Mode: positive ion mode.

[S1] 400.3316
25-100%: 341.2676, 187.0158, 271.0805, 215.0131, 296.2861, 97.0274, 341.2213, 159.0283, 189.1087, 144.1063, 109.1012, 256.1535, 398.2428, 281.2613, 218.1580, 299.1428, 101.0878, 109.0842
Low-mass fragments fit 109.1012 C8H13+. No confident formula. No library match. Elutes at 6.3 min.

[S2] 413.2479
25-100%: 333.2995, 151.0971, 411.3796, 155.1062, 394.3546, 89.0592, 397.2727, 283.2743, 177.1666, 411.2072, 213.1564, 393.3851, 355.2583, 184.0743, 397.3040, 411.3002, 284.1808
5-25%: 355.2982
Low-mass fragments fit 89.0592 C4H9O2+. Commonly read as 89.0592 (polyethylene glycol unit), though other structures fit. No confident formula. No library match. Elutes at 6.3 min.

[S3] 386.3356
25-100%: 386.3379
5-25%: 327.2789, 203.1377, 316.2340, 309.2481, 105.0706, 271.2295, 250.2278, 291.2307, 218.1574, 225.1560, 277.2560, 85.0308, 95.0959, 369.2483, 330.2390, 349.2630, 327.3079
Low-mass fragments fit 105.0706 C8H9+. No confident formula. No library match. Elutes at 6.0 min.

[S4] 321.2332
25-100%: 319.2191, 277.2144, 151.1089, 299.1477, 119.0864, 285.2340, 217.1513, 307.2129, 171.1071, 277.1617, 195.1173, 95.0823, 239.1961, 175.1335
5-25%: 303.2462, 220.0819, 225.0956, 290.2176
Low-mass fragments fit 119.0864 C9H11+. No confident formula. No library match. Elutes at 6.5 min.

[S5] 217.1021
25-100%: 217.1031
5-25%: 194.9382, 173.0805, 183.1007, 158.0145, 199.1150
Best ion formula, uncertain: C6H13N6O3+. A better scan would help confirm this. Elutes at 0.9 min.

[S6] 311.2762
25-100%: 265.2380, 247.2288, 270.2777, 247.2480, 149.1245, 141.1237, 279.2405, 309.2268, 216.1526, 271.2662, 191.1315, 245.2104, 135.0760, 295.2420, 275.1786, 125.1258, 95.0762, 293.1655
No confident formula. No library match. Elutes at 7.7 min.

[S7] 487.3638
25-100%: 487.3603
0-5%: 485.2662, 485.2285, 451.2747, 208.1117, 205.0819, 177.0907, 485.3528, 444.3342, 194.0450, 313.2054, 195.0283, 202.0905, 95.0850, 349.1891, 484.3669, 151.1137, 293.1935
Low-mass fragments fit 95.0850 C7H11+. No confident formula. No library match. Elutes at 6.6 min.

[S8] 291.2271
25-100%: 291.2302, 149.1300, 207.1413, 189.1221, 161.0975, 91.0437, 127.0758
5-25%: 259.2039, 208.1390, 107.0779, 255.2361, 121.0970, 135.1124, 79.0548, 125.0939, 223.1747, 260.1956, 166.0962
Low-mass fragments fit 79.0548 C6H7+. No confident formula. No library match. Elutes at 6.5 min.

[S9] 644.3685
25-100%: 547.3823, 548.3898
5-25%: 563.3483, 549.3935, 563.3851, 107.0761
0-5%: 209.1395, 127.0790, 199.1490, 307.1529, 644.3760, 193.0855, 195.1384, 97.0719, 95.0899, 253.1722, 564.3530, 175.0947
Candidate ion formulas, none certain: C29H60NO10P2+ (score 0.21, explains 85%). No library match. Elutes at 5.9 min.

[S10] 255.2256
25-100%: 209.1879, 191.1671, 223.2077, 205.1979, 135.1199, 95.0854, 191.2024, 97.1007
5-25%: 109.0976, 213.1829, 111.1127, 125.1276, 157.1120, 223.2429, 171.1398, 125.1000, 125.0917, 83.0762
No confident formula. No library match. Elutes at 7.9 min.

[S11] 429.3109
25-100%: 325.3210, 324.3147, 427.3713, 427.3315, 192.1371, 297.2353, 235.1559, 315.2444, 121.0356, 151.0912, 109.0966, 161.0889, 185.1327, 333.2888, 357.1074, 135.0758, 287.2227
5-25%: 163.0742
No confident formula. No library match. Elutes at 6.4 min.

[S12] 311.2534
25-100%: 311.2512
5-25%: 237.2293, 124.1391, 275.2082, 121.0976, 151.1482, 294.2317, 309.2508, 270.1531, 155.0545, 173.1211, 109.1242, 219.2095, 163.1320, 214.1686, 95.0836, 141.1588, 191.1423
Low-mass fragments fit 163.1320 C8H19O3+, 151.1482 C11H19+. No confident formula. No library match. Elutes at 6.7 min.

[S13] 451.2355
25-100%: 371.2760 [C19H40NaO5+ (loss of SO3)]
5-25%: 372.2761, 451.2378 [C19H40NaO8S+ precursor], 449.2918, 373.2870, 124.0541, 193.1203, 449.2441, 133.0892, 153.0920 [C9H13O2+], 439.7552, 449.3320, 175.0073, 277.2278, 167.1322, 183.0973 [C8H16NaO3+]
0-5%: 295.1423, 179.1752
Likely formula C19H40O8S ([M+Na]+, ion C19H40NaO8S+). Class: Organic sulfuric acids and derivatives. Another ion of the same compound would help confirm this. (p = 0.79). Elutes at 5.7 min.

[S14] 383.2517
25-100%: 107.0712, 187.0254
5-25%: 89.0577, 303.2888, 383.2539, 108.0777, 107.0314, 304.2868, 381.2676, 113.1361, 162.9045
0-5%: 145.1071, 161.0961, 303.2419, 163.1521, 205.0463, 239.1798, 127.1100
No confident formula. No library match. Elutes at 6.6 min.

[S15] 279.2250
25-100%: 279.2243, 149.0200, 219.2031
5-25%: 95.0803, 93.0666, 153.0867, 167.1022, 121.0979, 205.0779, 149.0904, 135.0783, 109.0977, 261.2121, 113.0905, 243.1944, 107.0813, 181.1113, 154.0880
Neutral losses: C2H4O2 to 219.2031. No confident formula. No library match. Elutes at 6.3 min.

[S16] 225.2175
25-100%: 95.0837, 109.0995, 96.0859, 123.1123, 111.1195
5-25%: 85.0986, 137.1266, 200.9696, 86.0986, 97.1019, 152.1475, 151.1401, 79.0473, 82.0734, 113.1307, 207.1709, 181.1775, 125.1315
No confident formula. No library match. Elutes at 7.3 min.

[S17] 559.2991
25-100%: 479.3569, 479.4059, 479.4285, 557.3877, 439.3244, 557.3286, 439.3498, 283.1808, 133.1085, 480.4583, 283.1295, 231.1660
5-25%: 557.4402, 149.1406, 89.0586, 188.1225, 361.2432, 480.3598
Low-mass fragments fit 149.1406 C5H17N4O+, 89.0586 C4H9O2+. Commonly read as 89.0586 (polyethylene glycol unit), though other structures fit. No confident formula. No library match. Elutes at 6.9 min.

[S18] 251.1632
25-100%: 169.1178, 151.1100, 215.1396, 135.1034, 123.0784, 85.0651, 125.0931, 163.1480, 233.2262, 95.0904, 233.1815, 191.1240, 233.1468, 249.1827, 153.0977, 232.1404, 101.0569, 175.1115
Low-mass fragments fit 163.1480 C12H19+. No confident formula. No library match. Elutes at 9.6 min.

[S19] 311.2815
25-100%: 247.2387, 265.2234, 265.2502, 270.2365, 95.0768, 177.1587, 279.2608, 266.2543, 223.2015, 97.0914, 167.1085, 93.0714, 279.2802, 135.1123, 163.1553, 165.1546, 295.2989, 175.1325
Low-mass fragments fit 163.1553 C6H19N4O+. No confident formula. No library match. Elutes at 7.7 min.

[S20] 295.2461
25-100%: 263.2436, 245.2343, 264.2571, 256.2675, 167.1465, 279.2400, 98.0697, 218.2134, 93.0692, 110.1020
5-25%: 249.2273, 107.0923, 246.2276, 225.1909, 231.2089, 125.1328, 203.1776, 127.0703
Low-mass fragments fit 125.1328 C9H17+. No confident formula. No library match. Elutes at 7.1 min.

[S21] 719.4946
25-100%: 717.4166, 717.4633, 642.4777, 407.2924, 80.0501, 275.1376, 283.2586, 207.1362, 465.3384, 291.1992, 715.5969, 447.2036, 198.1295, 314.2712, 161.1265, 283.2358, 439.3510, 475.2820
Best ion formula, uncertain: C36H72NaO12+. Another ion of the same compound would help confirm this. Elutes at 7.6 min.

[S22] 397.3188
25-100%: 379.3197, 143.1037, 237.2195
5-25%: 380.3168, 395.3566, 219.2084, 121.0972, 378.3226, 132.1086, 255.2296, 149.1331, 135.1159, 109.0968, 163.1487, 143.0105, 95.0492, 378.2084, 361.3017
Low-mass fragments fit 163.1487 C12H19+, 149.1331 C11H17+. No confident formula. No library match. Elutes at 8.1 min.

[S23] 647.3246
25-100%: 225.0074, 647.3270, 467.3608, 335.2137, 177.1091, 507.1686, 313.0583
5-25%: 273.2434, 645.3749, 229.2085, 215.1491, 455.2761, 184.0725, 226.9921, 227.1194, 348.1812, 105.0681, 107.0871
No confident formula. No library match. Elutes at 5.4 min.

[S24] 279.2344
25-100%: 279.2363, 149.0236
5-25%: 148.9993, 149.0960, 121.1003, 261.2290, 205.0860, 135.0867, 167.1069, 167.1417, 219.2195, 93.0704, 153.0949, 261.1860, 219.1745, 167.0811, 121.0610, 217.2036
Low-mass fragments fit 93.0704 C7H9+. No confident formula. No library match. Elutes at 6.4 min.

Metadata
Organism or sample type: Homo sapiens
Instrument: maXis
Study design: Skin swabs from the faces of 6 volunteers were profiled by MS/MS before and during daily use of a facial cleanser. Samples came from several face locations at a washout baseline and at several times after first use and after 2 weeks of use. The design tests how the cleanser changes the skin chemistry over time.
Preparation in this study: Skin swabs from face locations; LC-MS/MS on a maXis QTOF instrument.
Treatment: Colgate facial cleanser
Time: day 1, 4 hours after first use
Material: facial skin swab
Study: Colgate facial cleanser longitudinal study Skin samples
Tags: Facial cleanser, skin, temporal
